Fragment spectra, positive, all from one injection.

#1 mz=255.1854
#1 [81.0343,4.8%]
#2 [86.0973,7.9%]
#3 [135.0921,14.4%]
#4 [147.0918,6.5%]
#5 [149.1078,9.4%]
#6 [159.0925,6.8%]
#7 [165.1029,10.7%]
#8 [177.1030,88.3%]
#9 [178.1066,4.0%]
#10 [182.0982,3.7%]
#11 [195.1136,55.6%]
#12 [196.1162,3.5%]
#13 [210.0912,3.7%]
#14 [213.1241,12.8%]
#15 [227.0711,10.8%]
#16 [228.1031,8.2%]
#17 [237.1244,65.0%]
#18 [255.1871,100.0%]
Fragments with one fitting formula: 149.1078 C9H13N2+, 135.0921 C8H11N2+, 86.0973 C5H12N+. RT 9.7 min.

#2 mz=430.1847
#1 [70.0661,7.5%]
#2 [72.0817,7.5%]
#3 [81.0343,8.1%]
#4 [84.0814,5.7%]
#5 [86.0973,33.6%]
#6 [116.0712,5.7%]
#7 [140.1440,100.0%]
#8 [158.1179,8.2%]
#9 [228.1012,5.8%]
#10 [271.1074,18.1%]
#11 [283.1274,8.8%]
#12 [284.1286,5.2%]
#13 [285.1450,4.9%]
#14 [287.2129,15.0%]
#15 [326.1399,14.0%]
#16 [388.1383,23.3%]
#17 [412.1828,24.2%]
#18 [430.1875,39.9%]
Fragments with one fitting formula: 140.1440 C9H18N+, 86.0973 C5H12N+, 81.0343 C5H5O+. Often a marker: 86.0973 (leucine or isoleucine immonium); isomers are possible. RT 9.7 min.

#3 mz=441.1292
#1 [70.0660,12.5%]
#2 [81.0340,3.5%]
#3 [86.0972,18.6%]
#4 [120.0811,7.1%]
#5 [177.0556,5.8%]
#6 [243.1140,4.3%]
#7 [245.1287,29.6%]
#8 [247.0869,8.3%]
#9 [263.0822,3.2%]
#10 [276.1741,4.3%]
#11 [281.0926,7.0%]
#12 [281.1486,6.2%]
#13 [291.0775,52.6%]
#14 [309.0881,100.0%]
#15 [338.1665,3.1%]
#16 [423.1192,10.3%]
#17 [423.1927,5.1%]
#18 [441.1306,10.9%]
Mass differences fit C5H8O4 to 309.0881. Ion C22H21N2O8+, likely [M+H]+ of C22H20N2O8; structure open. RT 9.7 min.

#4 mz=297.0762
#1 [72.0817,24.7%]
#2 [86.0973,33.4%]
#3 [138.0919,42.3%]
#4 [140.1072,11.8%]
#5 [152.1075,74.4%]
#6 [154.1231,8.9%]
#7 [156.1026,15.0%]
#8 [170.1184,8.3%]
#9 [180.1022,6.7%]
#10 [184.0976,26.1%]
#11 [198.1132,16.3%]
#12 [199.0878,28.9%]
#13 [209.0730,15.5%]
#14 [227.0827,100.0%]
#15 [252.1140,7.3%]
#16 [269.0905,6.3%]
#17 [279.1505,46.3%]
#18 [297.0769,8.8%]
Fragments with one fitting formula: 152.1075 C9H14NO+, 138.0919 C8H12NO+, 86.0973 C5H12N+. Often a marker: 86.0973 (leucine or isoleucine immonium); isomers are possible. RT 9.7 min.

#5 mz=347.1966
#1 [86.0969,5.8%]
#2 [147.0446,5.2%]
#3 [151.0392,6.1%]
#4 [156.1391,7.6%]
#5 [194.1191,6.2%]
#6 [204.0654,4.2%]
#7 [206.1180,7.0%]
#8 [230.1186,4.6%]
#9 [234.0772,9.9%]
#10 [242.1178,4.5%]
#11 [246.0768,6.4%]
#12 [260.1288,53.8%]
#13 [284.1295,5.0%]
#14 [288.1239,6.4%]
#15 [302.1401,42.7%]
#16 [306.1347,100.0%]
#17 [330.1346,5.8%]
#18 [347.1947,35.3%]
Reads as metal adduct ion. RT 9.7 min.

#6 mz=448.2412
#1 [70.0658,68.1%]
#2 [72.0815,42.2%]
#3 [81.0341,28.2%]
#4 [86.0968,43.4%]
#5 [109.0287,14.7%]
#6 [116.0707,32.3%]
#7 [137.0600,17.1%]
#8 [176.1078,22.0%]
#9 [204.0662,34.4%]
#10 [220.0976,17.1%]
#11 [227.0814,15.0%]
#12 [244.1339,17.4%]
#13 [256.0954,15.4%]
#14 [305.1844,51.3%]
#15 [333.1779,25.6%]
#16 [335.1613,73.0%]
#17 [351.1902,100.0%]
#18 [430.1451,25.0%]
Fragments with one fitting formula: 86.0968 C5H12N+, 72.0815 C4H10N+, 70.0658 C4H8N+. Often a marker: 86.0968 (leucine or isoleucine immonium), 70.0658 (proline immonium); isomers are possible. RT 9.7 min.

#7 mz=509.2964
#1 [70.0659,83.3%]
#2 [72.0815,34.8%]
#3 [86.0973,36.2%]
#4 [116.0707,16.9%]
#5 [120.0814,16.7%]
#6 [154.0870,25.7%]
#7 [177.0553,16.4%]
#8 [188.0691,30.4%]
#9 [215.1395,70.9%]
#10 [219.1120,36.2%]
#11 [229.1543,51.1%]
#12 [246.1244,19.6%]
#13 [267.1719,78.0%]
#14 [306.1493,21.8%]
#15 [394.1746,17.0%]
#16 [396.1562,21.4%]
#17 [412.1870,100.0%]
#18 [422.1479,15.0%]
Fragments with one fitting formula: 86.0973 C5H12N+, 72.0815 C4H10N+, 70.0659 C4H8N+. Often a marker: 86.0973 (leucine or isoleucine immonium), 70.0659 (proline immonium); isomers are possible. RT 9.7 min.

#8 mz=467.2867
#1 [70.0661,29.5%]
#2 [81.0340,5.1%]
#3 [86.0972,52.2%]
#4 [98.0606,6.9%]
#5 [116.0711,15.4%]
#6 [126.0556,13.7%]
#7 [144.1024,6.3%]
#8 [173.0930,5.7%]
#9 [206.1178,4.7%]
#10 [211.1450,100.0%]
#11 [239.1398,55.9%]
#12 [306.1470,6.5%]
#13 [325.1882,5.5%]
Fragment formulas: 239.1398 C12H19N2O3+, 211.1450 C11H19N2O2+, 86.0972 C5H12N+, 70.0661 C4H8N+. Ion formula probably C23H39N4O6+. RT 9.7 min.

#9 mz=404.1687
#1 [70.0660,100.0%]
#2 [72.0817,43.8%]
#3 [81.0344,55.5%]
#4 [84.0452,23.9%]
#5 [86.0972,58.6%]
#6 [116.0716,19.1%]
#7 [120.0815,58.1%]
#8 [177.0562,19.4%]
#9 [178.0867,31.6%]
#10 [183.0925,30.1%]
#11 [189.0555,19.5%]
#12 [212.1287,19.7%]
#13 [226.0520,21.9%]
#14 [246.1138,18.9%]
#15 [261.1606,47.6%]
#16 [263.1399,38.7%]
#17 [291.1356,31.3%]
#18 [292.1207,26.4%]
Fragments with one fitting formula: 120.0815 C8H10N+, 86.0972 C5H12N+, 70.0660 C4H8N+. Often a marker: 120.0815 (phenylalanine immonium), 86.0972 (leucine or isoleucine immonium), 70.0660 (proline immonium); isomers are possible. RT 9.7 min.

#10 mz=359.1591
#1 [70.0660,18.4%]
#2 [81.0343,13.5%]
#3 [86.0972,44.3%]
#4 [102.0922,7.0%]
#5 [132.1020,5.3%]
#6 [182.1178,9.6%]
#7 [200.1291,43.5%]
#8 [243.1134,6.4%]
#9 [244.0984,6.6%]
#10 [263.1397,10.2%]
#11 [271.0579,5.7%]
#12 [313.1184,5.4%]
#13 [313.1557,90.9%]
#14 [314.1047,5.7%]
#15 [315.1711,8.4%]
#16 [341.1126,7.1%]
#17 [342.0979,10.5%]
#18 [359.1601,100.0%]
Mass differences fit CH2O2 to 313.1557. Peaks explained: 313.1557 C18H21N2O3+, 86.0972 C5H12N+. Ion formula probably C19H23N2O5+. RT 9.7 min.

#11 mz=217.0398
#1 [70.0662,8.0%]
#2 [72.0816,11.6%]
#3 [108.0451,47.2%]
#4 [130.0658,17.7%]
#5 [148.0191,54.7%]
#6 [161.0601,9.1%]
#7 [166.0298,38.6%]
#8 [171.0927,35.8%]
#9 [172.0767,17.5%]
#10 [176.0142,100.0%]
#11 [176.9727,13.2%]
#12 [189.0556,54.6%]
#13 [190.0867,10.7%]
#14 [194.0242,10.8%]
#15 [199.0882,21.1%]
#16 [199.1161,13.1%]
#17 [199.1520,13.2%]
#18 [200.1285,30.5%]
Fragments with one fitting formula: 108.0451 C6H6NO+. RT 9.7 min.

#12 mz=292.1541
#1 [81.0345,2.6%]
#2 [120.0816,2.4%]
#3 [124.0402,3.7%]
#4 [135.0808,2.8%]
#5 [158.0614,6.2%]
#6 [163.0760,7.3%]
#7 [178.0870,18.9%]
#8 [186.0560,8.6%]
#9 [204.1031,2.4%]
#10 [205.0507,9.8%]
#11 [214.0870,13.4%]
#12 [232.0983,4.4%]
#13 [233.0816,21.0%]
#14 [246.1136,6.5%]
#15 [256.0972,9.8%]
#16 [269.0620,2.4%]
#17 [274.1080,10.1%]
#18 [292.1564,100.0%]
Mass differences fit C2H6O to 246.1136, C3H9N to 233.0816. Ion C16H22NO4+, likely [M]+ of C16H22NO4; structure open. RT 9.7 min.

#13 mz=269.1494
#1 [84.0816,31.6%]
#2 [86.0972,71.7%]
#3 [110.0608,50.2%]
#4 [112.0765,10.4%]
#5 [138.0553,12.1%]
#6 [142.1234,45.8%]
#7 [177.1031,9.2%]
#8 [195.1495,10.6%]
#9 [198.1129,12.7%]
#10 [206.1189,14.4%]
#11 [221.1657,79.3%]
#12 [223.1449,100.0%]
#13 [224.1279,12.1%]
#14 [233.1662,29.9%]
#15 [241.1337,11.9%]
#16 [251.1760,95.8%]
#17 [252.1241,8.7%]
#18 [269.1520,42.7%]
Mass differences fit CH2O2 to 223.1449, C2H2O3 to 195.1495. Fragment formulas: 223.1449 C12H19N2O2+, 206.1189 C12H16NO2+, 142.1234 C8H16NO+, 110.0608 C6H8NO+, 86.0972 C5H12N+, 84.0816 C5H10N+. Ion C13H21N2O4+, likely [M+H]+ of C13H20N2O4; structure open. RT 9.7 min.

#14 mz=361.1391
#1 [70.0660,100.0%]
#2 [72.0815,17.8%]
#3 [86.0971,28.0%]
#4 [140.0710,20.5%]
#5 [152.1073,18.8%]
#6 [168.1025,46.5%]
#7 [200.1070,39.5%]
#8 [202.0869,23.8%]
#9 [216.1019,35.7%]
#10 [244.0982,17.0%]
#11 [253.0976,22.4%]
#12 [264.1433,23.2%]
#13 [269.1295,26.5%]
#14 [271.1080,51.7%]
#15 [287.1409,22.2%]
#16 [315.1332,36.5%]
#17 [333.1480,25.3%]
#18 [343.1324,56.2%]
Mass differences fit C2H2O3 to 287.1409. Ion formula probably C18H21N2O6+. RT 9.8 min.

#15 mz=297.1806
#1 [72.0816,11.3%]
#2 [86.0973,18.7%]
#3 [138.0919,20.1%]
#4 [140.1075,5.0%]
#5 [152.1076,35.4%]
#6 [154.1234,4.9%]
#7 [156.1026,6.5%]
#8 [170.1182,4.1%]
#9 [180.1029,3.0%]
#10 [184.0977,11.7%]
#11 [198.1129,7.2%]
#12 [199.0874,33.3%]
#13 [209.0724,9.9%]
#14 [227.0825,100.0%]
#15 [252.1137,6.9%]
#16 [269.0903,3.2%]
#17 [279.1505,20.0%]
Ion formula probably C15H25N2O4+. A better scan would help confirm this. RT 9.7 min.

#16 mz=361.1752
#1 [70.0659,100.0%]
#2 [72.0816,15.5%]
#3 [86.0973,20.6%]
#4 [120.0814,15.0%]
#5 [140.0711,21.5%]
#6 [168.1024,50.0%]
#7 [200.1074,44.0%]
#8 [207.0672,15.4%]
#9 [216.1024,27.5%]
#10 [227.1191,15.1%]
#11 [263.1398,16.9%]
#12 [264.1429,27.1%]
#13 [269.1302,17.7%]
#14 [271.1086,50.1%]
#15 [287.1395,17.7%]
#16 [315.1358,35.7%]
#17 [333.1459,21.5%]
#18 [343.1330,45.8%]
Mass differences fit C2H4 to 333.1459, C2H6O to 315.1358. Fragment formulas: 315.1358 C17H19N2O4+, 271.1086 C15H15N2O3+, 216.1024 C13H14NO2+, 200.1074 C13H14NO+, 168.1024 C9H14NO2+, 70.0659 C4H8N+. Ion formula probably C19H25N2O5+. RT 9.7 min.

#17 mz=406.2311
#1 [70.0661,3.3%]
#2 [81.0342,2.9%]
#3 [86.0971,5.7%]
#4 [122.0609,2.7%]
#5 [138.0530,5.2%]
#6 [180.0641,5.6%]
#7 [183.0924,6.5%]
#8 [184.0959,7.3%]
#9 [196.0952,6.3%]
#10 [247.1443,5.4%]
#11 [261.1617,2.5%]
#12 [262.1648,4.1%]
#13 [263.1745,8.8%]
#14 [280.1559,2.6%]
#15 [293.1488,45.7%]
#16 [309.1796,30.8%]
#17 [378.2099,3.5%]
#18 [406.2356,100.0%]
Fragments with one fitting formula: 86.0971 C5H12N+, 81.0342 C5H5O+, 70.0661 C4H8N+. RT 9.8 min.

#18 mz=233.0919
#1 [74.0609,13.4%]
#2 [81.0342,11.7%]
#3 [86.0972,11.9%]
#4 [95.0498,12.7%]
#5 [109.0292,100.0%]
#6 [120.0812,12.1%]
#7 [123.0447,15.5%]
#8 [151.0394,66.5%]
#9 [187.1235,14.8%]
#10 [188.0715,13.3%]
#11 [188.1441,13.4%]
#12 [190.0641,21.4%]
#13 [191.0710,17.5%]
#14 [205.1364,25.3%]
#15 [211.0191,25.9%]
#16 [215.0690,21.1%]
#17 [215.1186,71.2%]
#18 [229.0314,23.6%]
Mass differences fit CH3NO to 188.0715. Fragments with one fitting formula: 123.0447 C7H7O2+, 109.0292 C6H5O2+, 74.0609 C3H8NO+. RT 9.8 min.

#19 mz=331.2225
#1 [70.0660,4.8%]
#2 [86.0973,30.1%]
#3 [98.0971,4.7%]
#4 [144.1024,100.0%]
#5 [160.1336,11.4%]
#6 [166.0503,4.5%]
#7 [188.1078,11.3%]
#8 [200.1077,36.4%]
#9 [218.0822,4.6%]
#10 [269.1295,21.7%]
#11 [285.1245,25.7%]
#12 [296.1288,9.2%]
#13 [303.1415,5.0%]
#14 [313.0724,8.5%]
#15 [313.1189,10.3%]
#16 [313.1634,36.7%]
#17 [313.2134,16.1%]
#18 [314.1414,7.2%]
Mass differences fit H2O to 313.2134. Fragments with one fitting formula: 160.1336 C8H18NO2+, 144.1024 C7H14NO2+, 86.0973 C5H12N+. Often a marker: 86.0973 (leucine or isoleucine immonium); isomers are possible. RT 9.7 min.

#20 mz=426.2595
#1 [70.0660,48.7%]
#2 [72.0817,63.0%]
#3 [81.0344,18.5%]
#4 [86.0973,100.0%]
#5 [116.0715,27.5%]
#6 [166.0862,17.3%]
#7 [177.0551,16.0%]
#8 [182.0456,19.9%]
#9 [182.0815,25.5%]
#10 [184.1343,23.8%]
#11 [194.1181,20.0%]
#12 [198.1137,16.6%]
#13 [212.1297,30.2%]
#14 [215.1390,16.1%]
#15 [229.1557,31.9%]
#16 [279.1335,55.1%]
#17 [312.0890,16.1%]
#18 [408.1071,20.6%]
Fragments with one fitting formula: 86.0973 C5H12N+, 72.0817 C4H10N+, 70.0660 C4H8N+. Often a marker: 86.0973 (leucine or isoleucine immonium), 70.0660 (proline immonium); isomers are possible. RT 9.7 min.

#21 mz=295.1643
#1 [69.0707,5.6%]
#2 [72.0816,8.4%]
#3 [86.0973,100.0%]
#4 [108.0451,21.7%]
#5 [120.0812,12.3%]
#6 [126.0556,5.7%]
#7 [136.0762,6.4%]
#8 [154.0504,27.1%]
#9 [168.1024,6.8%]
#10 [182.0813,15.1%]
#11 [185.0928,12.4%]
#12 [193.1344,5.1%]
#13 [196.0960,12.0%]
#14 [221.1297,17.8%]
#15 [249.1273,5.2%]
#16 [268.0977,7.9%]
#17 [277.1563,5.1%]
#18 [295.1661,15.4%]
Ion formula probably C15H23N2O4+. Likely class: Carboxylic acids and derivatives. RT 9.7 min.
Chance of each structure for C15H22N2O4 [M+H]+: H-Leu-Tyr-OH, CC(C)CC(N)C(=O)NC(Cc1ccc(O)cc1)C(=O)O 9%; Ile-Tyr, CCC(C)C(N)C(=O)NC(Cc1ccc(O)cc1)C(=O)O 3%; none of these 88%

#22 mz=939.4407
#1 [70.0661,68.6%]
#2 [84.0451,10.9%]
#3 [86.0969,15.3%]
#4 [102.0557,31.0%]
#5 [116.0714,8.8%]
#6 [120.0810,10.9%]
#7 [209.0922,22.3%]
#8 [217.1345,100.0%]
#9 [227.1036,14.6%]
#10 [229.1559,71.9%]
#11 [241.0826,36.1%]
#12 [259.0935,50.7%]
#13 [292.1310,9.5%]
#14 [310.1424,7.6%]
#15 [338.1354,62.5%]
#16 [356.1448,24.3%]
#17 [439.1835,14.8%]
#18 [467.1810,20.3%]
Fragments with one fitting formula: 102.0557 C4H8NO2+, 86.0969 C5H12N+, 70.0661 C4H8N+. Often a marker: 86.0969 (leucine or isoleucine immonium), 70.0661 (proline immonium); isomers are possible. RT 9.7 min.

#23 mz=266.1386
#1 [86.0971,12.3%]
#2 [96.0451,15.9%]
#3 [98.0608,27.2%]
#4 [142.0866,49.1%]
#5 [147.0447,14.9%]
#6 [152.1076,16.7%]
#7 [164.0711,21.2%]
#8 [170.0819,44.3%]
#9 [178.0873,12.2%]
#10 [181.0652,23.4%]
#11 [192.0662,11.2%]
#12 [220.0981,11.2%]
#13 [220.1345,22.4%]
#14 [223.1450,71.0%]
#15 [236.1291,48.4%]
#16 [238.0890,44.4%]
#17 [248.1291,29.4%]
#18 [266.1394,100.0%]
Mass differences fit H2O to 248.1291, CH2O to 236.1291, CH2O2 to 220.1345, C2H6O to 220.0981. Main product ions: 236.1291 C13H18NO3+, 142.0866 C7H12NO2+. Composition C14H20NO4+; not identified further. RT 9.7 min.

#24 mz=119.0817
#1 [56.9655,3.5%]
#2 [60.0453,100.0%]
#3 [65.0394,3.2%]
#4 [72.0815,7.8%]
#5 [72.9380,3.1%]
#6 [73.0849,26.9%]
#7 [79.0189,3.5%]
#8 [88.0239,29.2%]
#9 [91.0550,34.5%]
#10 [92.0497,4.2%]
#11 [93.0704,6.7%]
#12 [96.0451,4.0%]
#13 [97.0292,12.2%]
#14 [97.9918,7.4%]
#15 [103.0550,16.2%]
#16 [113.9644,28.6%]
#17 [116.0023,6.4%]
Ion formula probably C4H11N2O2+. The call may need more than this one scan. RT 9.7 min.

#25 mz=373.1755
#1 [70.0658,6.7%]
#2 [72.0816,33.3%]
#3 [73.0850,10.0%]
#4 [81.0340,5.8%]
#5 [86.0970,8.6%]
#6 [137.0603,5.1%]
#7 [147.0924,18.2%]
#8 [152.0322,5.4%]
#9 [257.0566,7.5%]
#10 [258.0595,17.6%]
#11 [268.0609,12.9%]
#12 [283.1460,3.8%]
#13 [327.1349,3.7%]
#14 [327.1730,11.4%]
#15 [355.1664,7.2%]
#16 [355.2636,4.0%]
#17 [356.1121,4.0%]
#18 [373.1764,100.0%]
Mass differences fit H2O to 355.1664, C2H6O to 327.1349. Fragments: 327.1730 C19H23N2O3+, 147.0924 C9H11N2+, 72.0816 C4H10N+. Ion formula probably C20H25N2O5+. RT 9.7 min.

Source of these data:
Source given for the study: cereal vinegar sediment (food)
Instrument: Q Exactive HF-X
Study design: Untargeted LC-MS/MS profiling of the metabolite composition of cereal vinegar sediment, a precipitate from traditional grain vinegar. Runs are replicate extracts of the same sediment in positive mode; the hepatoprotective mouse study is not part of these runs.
Method: positive mode, HSS T3, Q Exactive HF-X
Extract: 80% methanol
Material: cereal vinegar sediment
Title: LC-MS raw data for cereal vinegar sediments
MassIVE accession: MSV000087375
